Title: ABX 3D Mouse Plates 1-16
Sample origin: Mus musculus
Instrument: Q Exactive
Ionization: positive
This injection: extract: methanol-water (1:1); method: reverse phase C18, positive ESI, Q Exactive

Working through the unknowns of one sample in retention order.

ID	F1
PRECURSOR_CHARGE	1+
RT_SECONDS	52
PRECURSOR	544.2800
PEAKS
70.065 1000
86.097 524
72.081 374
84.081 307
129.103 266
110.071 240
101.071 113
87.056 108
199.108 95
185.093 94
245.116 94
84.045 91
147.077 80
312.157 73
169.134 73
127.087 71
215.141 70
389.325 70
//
Small ions: 169.134 C9H17N2O+, 110.071 C5H8N3+, 101.071 C4H9N2O+, 87.056 C3H7N2O+, 86.097 C5H12N+, 84.081 C5H10N+, 84.045 C4H6NO+, 72.081 C4H10N+, 70.065 C4H8N+. Ranked ion formulas (unconfirmed): C32H38N3O5+ (90% of fragment height). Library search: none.

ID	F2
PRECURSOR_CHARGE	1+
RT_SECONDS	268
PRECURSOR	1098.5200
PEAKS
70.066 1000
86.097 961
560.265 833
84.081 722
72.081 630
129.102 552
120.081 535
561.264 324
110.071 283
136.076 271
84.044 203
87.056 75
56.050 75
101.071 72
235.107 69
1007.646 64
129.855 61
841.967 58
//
Small ions: 136.076 C8H10NO+, 120.081 C8H10N+, 110.071 C5H8N3+, 101.071 C4H9N2O+, 87.056 C3H7N2O+, 86.097 C5H12N+, 84.081 C5H10N+, 84.044 C4H6NO+, 72.081 C4H10N+, 70.066 C4H8N+, 56.050 C3H6N+. No formula scored well. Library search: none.

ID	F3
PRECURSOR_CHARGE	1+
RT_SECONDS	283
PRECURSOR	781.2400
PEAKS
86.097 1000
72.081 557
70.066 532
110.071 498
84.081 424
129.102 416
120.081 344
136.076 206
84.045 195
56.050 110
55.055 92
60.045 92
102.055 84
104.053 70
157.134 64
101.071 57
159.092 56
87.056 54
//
Small ions: 159.092 C10H11N2+, 157.134 C8H17N2O+, 136.076 C8H10NO+, 120.081 C8H10N+, 110.071 C5H8N3+, 102.055 C4H8NO2+, 101.071 C4H9N2O+, 87.056 C3H7N2O+, 86.097 C5H12N+, 84.081 C5H10N+, 84.045 C4H6NO+, 72.081 C4H10N+, 70.066 C4H8N+, 60.045 C2H6NO+, 56.050 C3H6N+, 55.055 C4H7+. No formula scored well. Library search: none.

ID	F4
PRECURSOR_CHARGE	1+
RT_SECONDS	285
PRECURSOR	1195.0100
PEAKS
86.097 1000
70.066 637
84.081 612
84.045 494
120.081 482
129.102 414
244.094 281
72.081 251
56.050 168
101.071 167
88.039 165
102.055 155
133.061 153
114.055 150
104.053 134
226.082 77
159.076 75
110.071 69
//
Small ions: 159.076 C6H11N2O3+, 120.081 C8H10N+, 114.055 C5H8NO2+, 110.071 C5H8N3+, 102.055 C4H8NO2+, 101.071 C4H9N2O+, 88.039 C3H6NO2+, 86.097 C5H12N+, 84.081 C5H10N+, 84.045 C4H6NO+, 72.081 C4H10N+, 70.066 C4H8N+, 56.050 C3H6N+. No formula scored well. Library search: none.

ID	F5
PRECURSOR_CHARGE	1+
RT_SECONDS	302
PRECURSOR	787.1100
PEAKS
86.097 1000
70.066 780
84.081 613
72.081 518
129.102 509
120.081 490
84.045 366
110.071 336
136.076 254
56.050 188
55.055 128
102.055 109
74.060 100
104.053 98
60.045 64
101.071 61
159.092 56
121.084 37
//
Small ions: 159.092 C10H11N2+, 136.076 C8H10NO+, 120.081 C8H10N+, 110.071 C5H8N3+, 102.055 C4H8NO2+, 101.071 C4H9N2O+, 86.097 C5H12N+, 84.081 C5H10N+, 84.045 C4H6NO+, 74.060 C3H8NO+, 72.081 C4H10N+, 70.066 C4H8N+, 60.045 C2H6NO+, 56.050 C3H6N+, 55.055 C4H7+. No formula scored well. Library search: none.

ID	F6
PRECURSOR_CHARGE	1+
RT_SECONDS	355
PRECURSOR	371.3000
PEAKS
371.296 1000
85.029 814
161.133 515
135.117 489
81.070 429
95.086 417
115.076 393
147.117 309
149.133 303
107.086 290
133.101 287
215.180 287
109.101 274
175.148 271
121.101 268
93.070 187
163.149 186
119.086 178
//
Small ions: 163.149 C12H19+, 161.133 C12H17+, 149.133 C11H17+, 147.117 C11H15+, 135.117 C10H15+, 133.101 C10H13+, 121.101 C9H13+, 119.086 C9H11+, 115.076 C6H11O2+, 109.101 C8H13+, 107.086 C8H11+, 95.086 C7H11+, 93.070 C7H9+, 85.029 C4H5O2+, 81.070 C6H9+. No formula scored well. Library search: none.
